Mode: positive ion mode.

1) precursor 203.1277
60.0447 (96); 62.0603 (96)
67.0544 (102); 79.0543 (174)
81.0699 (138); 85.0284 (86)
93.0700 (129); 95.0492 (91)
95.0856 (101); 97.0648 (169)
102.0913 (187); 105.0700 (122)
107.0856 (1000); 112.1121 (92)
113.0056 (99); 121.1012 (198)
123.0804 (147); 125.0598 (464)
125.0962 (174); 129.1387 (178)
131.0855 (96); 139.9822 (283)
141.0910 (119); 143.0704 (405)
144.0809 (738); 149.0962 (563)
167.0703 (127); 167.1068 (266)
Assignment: Likely formula C10H18O4 ([M+H]+, ion C10H19O4+). Elutes at 56 s.
Peak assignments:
- 167.1068: C10H15O2+ (loss of 2 H2O)
- 149.0962: C10H13O+ (loss of 3 H2O)
- 143.0704: C7H11O3+ (loss of C3H8O)
- 141.0910: C8H13O2+ (loss of C2H6O2)
- 131.0855: C10H11+ (loss of H8O4)
- 125.0962: C8H13O+ (loss of C2H6O3)
- 125.0598: C7H9O2+ (loss of C3H10O2)
- 123.0804: C8H11O+ (loss of C2H8O3)
- 121.1012: C9H13+ (loss of CH6O4)
- 107.0856: C8H11+ (loss of C2H8O4)
- 105.0700: C8H9+ (loss of C2H10O4)
- 97.0648: C6H9O+
- 95.0856: C7H11+
- 95.0492: C6H7O+
- 93.0700: C7H9+
- 85.0284: C4H5O2+
- 81.0699: C6H9+
- 79.0543: C6H7+
- 67.0544: C5H7+

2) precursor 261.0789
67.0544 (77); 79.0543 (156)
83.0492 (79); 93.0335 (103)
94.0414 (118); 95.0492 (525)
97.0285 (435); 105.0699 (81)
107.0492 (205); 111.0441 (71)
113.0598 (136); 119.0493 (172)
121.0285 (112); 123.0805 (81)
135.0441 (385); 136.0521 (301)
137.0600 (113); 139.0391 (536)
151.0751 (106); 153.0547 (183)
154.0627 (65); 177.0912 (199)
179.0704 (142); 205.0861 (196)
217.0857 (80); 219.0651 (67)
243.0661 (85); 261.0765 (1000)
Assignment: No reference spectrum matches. Ranked ion formulas (unconfirmed): C11H17O5S+ (92% of fragment height). Top candidate: [M+H]+ of C11H16O5S. Assuming C11H17O5S+: fragments: 179.0704 C10H11O3+, 177.0912 C11H13O2+, 153.0547 C8H9O3+, 151.0751 C9H11O2+, 139.0391 C7H7O3+, 137.0600 C8H9O2+, 135.0441 C8H7O2+, 123.0805 C8H11O+, 121.0285 C7H5O2+, 119.0493 C8H7O+, 113.0598 C6H9O2+, 111.0441 C6H7O2+, 107.0492 C7H7O+, 105.0699 C8H9+, 97.0285 C5H5O2+, 95.0492 C6H7O+, 93.0335 C6H5O+, 83.0492 C5H7O+, 79.0543 C6H7+, 67.0544 C5H7+. Elutes at 63 s.

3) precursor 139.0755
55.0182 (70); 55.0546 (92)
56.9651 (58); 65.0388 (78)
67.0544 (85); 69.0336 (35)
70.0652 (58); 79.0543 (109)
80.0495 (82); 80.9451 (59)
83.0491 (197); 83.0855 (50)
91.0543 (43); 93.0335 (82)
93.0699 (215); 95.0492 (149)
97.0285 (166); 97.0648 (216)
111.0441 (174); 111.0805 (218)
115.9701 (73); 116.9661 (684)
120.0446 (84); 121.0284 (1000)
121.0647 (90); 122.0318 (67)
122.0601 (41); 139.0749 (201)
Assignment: Ion formula C8H11O2+; adduct and structure open. Elutes at 61 s.

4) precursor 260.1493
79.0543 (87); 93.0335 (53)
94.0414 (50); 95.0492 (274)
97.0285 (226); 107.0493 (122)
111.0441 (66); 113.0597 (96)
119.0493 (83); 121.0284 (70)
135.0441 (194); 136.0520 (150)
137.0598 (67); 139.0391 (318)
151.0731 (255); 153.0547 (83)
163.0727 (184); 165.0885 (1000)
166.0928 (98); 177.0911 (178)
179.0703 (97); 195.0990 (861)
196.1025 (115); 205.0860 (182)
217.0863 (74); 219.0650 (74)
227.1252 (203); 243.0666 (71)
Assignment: Tentative composition C12H22NO5+. Much of the strong signal is not assigned to this ion. Elutes at 66 s.

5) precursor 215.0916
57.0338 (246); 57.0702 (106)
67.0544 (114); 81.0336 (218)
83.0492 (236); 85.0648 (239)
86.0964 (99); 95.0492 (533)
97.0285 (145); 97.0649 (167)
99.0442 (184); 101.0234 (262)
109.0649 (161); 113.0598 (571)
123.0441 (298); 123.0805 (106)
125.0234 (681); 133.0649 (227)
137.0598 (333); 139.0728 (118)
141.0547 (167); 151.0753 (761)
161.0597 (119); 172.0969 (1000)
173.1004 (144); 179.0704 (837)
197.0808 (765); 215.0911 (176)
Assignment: Likely formula C10H14O5 ([M+H]+, ion C10H15O5+). Elutes at 63 s.
Peak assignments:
- 215.0911: C10H15O5+ precursor
- 197.0808: C10H13O4+ (loss of H2O)
- 179.0704: C10H11O3+ (loss of 2 H2O)
- 161.0597: C10H9O2+ (loss of 3 H2O)
- 151.0753: C9H11O2+ (loss of CH2O2 + H2O)
- 141.0547: C7H9O3+ (loss of C3H6O2)
- 137.0598: C8H9O2+ (loss of C2H6O3)
- 133.0649: C9H9O+ (loss of CH6O4)
- 125.0234: C6H5O3+ (loss of C4H10O2)
- 123.0805: C8H11O+ (loss of C2H4O4)
- 123.0441: C7H7O2+ (loss of C3H8O3)
- 113.0598: C6H9O2+
- 109.0649: C7H9O+
- 101.0234: C4H5O3+
- 99.0442: C5H7O2+
- 97.0649: C6H9O+
- 97.0285: C5H5O2+
- 95.0492: C6H7O+
- 85.0648: C5H9O+
- 83.0492: C5H7O+
- 81.0336: C5H5O+
- 67.0544: C5H7+
- 57.0702: C4H9+
- 57.0338: C3H5O+

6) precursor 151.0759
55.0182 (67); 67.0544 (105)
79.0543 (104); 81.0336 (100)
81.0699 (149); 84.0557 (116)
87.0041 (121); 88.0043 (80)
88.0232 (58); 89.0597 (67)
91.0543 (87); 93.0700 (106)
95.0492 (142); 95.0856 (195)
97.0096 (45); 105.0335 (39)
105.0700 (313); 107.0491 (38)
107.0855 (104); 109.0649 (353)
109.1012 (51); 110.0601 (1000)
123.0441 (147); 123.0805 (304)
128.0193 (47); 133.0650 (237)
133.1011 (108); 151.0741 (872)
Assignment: Ion formula C9H11O2+; adduct and structure open. Elutes at 58 s.
Peak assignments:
- 151.0741: C9H11O2+ precursor
- 133.0650: C9H9O+ (loss of H2O)
- 123.0805: C8H11O+ (loss of CO)
- 123.0441: C7H7O2+ (loss of C2H4)
- 109.0649: C7H9O+ (loss of C2H2O)
- 107.0855: C8H11+ (loss of CO2)
- 105.0700: C8H9+ (loss of CH2O2)
- 95.0856: C7H11+ (loss of C2O2)
- 95.0492: C6H7O+ (loss of C3H4O)
- 93.0700: C7H9+ (loss of C2H2O2)
- 91.0543: C7H7+ (loss of C2H4O2)
- 81.0699: C6H9+ (loss of C3H2O2)
- 81.0336: C5H5O+ (loss of C4H6O)
- 79.0543: C6H7+ (loss of C3H4O2)
- 67.0544: C5H7+ (loss of C4H4O2)
- 55.0182: C3H3O+ (loss of C6H8O)

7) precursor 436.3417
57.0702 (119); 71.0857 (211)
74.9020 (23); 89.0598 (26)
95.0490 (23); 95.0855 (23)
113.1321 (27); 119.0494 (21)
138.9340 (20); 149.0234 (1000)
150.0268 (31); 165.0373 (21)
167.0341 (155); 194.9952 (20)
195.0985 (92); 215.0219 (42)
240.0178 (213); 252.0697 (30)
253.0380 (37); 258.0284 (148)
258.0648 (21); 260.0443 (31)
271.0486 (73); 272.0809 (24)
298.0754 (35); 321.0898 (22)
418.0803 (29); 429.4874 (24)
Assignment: [M+NH4]+ of C26H42O4; a weak lead is Diisononyl phthalate, CC(C)CCCCCCOC(=O)c1ccccc1C(=O)OCCCCCCC(C)C or something close to it. Class: Benzene and substituted derivatives. Elutes at 57 s.
Structure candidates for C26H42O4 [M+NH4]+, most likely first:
- Diisononyl phthalate, CC(C)CCCCCCOC(=O)c1ccccc1C(=O)OCCCCCCC(C)C, p=0.58
- bis(2-propylhexyl) benzene-1,4-dicarboxylate, CCCCC(CCC)COC(=O)c1ccc(C(=O)OCC(CCC)CCCC)cc1, p=0.03
- Dinonyl phthalate, CCCCCCCCCOC(=O)c1ccccc1C(=O)OCCCCCCCCC, p=0.03
- bis(3,5,5-trimethylhexyl) benzene-1,3-dicarboxylate, CC(CCOC(=O)c1cccc(C(=O)OCCC(C)CC(C)(C)C)c1)CC(C)(C)C, p=0.03
- Di(2,6-dimethyl-4-heptyl) phthalate, CC(C)CC(CC(C)C)OC(=O)c1ccccc1C(=O)OC(CC(C)C)CC(C)C, p=0.03
- something else, p=0.30
Peak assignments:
- 167.0341: C8H7O4+
- 149.0234: C8H5O3+
- 71.0857: C5H11+
- 57.0702: C4H9+

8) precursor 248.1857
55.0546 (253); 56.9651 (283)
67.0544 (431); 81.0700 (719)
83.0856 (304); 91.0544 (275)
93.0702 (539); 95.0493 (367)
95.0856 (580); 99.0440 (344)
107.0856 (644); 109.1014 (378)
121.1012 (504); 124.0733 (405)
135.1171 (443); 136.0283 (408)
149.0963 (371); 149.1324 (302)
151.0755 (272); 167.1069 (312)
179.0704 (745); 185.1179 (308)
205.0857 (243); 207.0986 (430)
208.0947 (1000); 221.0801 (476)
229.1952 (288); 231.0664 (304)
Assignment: Tentative composition C12H26NO4+. This scan alone may not settle the call. Elutes at 64 s.
Peak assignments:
- 185.1179: C10H17O3+ (loss of C2H9NO)
- 167.1069: C10H15O2+ (loss of C2H11NO2)
- 149.1324: C11H17+ (loss of CH9NO4)
- 149.0963: C10H13O+ (loss of C2H13NO3)
- 135.1171: C10H15+
- 121.1012: C9H13+
- 109.1014: C8H13+
- 107.0856: C8H11+
- 99.0440: C5H7O2+
- 95.0856: C7H11+
- 95.0493: C6H7O+
- 93.0702: C7H9+
- 91.0544: C7H7+
- 83.0856: C6H11+
- 81.0700: C6H9+
- 67.0544: C5H7+
- 55.0546: C4H7+

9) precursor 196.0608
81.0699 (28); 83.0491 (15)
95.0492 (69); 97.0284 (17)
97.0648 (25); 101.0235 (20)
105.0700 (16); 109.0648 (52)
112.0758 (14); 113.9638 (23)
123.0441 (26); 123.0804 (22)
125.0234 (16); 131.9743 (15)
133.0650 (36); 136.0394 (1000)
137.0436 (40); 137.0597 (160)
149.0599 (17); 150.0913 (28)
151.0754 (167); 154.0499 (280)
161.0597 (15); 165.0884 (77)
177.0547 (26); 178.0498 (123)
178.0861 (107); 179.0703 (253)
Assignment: [M+H]+ of C9H9NO4; a weak lead is N-Acetyl Mesalazine, CC(=O)Nc1ccc(O)c(C(=O)O)c1 or something close to it. Class: Benzene and substituted derivatives. Elutes at 67 s.
Structure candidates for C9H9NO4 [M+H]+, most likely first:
- 4-acetamidosalicylic acid, CC(=O)Nc1ccc(C(=O)O)c(O)c1, p=0.09
- N-Acetyl Mesalazine, CC(=O)Nc1ccc(O)c(C(=O)O)c1, p=0.07
- 3-Acetamido-4-hydroxybenzoic acid, CC(=O)Nc1cc(C(=O)O)ccc1O, p=0.03
- something else, p=0.81
Peak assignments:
- 178.0498: C9H8NO3+ (loss of H2O)
- 154.0499: C7H8NO3+ (loss of C2H2O)
- 137.0597: C8H9O2+ (loss of CHNO2)
- 136.0394: C7H6NO2+ (loss of C2H4O2)
- 109.0648: C7H9O+ (loss of C2HNO3)
- 95.0492: C6H7O+

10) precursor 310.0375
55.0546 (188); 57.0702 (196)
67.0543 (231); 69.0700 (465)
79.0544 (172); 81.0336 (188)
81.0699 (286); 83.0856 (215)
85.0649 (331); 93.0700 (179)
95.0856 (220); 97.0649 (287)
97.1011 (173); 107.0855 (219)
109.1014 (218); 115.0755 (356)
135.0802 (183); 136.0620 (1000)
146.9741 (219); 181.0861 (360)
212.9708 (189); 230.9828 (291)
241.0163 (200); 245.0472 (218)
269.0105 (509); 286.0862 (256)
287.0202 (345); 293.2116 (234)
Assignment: Probably not a sample metabolite as such: iron adduct ion, FeC12H16NO5+. This scan alone may not settle the call. Elutes at 61 s.

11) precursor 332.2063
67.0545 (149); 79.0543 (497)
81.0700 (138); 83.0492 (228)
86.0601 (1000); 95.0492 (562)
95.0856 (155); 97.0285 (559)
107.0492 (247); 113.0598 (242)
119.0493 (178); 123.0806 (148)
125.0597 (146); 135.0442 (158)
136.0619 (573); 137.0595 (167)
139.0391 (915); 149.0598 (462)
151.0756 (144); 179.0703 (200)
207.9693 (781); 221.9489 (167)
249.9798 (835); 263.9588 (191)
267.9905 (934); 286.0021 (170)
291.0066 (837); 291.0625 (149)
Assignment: Tentative composition C16H30NO6+. This scan alone may not settle the call. Elutes at 61 s.
Peak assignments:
- 179.0703: C10H11O3+
- 151.0756: C9H11O2+
- 149.0598: C9H9O2+
- 139.0391: C7H7O3+
- 137.0595: C8H9O2+
- 135.0442: C8H7O2+
- 125.0597: C7H9O2+
- 123.0806: C8H11O+
- 119.0493: C8H7O+
- 113.0598: C6H9O2+
- 107.0492: C7H7O+
- 97.0285: C5H5O2+
- 95.0856: C7H11+
- 95.0492: C6H7O+
- 83.0492: C5H7O+
- 81.0700: C6H9+
- 79.0543: C6H7+
- 67.0545: C5H7+

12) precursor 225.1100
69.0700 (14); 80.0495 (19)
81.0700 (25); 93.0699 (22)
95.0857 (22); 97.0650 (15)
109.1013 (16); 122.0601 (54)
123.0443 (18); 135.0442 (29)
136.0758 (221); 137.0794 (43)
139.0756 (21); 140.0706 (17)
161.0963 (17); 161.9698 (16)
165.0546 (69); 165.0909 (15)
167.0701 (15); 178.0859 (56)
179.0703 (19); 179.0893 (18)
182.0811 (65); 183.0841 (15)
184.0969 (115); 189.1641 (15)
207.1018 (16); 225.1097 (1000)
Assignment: Likely formula C10H18O4 ([M+Na]+, ion C10H18NaO4+). Elutes at 61 s.

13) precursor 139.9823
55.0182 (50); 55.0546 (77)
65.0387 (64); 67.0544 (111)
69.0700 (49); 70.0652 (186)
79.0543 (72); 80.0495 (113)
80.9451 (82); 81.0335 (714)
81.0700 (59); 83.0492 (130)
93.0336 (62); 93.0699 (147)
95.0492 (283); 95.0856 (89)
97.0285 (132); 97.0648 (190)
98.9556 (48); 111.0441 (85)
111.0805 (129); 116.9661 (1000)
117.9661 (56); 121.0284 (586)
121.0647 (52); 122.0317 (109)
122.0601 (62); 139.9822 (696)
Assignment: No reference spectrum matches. No formula scored well. Elutes at 55 s.

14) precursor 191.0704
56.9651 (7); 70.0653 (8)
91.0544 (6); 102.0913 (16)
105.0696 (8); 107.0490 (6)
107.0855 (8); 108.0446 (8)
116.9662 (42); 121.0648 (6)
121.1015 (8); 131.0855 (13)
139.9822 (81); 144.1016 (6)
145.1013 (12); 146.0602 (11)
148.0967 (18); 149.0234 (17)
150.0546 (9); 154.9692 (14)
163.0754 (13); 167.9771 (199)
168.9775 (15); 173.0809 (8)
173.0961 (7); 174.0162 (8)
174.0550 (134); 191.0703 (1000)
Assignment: Tentative composition C11H11O3+. This scan alone may not settle the call. Elutes at 55 s.

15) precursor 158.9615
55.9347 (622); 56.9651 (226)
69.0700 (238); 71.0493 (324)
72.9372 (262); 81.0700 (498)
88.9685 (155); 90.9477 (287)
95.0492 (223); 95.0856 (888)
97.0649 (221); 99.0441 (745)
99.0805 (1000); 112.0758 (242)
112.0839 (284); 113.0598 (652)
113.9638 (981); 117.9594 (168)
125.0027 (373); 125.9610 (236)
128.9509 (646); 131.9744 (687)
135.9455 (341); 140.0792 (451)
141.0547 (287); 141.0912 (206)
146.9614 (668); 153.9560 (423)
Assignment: Probably not a sample metabolite as such: iron adduct ion, FeC3H5NO3+. This scan alone may not settle the call. Elutes at 65 s.

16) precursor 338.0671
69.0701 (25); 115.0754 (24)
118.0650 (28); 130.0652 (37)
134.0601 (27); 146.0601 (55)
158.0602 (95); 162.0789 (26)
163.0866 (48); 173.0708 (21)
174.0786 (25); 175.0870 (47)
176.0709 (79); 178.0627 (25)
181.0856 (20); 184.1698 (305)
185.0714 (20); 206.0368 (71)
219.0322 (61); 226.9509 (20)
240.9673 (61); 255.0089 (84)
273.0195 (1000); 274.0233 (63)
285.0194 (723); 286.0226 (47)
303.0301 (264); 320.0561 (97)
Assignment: Likely formula C12H14Cl2N2O4 ([M+NH4]+, ion C12H18Cl2N3O4+). Class: Benzene and substituted derivatives. Elutes at 64 s.
Structure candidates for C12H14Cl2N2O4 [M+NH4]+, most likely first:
- NC(=O)c1ccc(C(O)C(CO)NC(=O)C(Cl)Cl)cc1, p=0.18
- O=CNc1ccc(C(O)C(CO)NC(=O)C(Cl)Cl)cc1 (in silico), p=0.12
- something else, p=0.70
Peak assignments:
- 320.0561: C12H16Cl2N3O3+ (loss of H2O)
- 303.0301: C12H13Cl2N2O3+ (loss of H2O + NH3)
- 285.0194: C12H11Cl2N2O2+ (loss of 2 H2O + NH3)
- 273.0195: C11H11Cl2N2O2+ (loss of CH7NO2)
- 255.0089: C11H9Cl2N2O+ (loss of CH9NO3)
- 219.0322: C11H8ClN2O+
- 206.0368: C11H9ClNO+
- 176.0709: C10H10NO2+
- 175.0870: C10H11N2O+
- 163.0866: C9H11N2O+
- 158.0602: C10H8NO+
- 146.0601: C9H8NO+

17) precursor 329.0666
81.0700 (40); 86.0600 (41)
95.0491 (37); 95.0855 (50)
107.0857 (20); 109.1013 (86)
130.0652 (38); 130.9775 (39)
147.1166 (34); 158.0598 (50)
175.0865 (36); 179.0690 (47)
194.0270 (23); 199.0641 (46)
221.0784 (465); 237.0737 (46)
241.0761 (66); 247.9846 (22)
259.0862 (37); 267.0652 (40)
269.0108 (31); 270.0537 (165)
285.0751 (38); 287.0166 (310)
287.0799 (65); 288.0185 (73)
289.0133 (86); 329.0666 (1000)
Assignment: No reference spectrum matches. No formula scored well. By mass alone: 158.0598 C10H8NO+, 109.1013 C8H13+, 95.0855 C7H11+, 95.0491 C6H7O+, 86.0600 C4H8NO+, 81.0700 C6H9+. Elutes at 66 s.

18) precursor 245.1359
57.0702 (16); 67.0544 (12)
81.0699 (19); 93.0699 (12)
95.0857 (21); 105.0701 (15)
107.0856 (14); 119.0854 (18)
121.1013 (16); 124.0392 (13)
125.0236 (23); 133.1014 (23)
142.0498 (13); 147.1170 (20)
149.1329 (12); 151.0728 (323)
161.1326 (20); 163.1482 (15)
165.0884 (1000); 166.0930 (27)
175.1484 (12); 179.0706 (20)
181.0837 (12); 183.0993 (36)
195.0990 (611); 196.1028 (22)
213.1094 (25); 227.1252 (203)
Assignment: Tentative composition C8H17N6O3+. Elutes at 66 s.
Structure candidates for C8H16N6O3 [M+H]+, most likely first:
- COCNc1nc(NCO)nc(NCOC)n1, p=0.30
- COCN(COC)c1nc(N)nc(NCO)n1, p=0.18
- something else, p=0.52
Peak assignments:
- 227.1252: C8H15N6O2+ (loss of H2O)
- 195.0990: C7H11N6O+ (loss of CH6O2)
- 165.0884: C6H9N6+ (loss of C2H8O3)

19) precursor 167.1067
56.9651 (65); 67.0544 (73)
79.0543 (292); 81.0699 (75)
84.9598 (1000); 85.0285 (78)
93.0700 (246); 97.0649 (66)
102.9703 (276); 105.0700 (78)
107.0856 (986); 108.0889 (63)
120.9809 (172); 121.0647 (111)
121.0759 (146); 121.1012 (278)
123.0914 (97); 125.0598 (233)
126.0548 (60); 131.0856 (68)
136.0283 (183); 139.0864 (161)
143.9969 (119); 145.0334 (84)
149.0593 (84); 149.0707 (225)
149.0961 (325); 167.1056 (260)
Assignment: Ion formula C10H15O2+; adduct and structure open. This scan alone may not settle the call. Elutes at 64 s.
Structure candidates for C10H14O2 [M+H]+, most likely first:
- Nepetalactone, CC1=COC(=O)C2C(C)CCC12, p=0.24
- 6-Pentyl-2H-pyran-2-one, CCCCCc1cccc(=O)o1, p=0.07
- Oxocamphor, CC1(C)C2CCC1(C=O)C(=O)C2, p=0.04
- something else, p=0.65
Peak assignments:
- 167.1056: C10H15O2+ precursor
- 149.0961: C10H13O+ (loss of H2O)
- 131.0856: C10H11+ (loss of 2 H2O)
- 125.0598: C7H9O2+ (loss of C3H6)
- 121.1012: C9H13+ (loss of CH2O2)
- 121.0647: C8H9O+ (loss of C2H6O)
- 107.0856: C8H11+ (loss of C2H4O2)
- 105.0700: C8H9+ (loss of C2H6O2)
- 97.0649: C6H9O+ (loss of C4H6O)
- 93.0700: C7H9+ (loss of C3H6O2)
- 85.0285: C4H5O2+ (loss of C6H10)
- 81.0699: C6H9+ (loss of C4H6O2)
- 79.0543: C6H7+ (loss of C4H8O2)
- 67.0544: C5H7+

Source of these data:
Sample origin: Alternaria
Acquired on: Q Exactive
Time: 3 weeks
Extract: ethyl acetate
Material: fungal culture extract
Method: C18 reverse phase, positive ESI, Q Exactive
Data set: Chemical and Genetic Fungal Diversity
Tags: LCMS, ALTERNARIA
Accession: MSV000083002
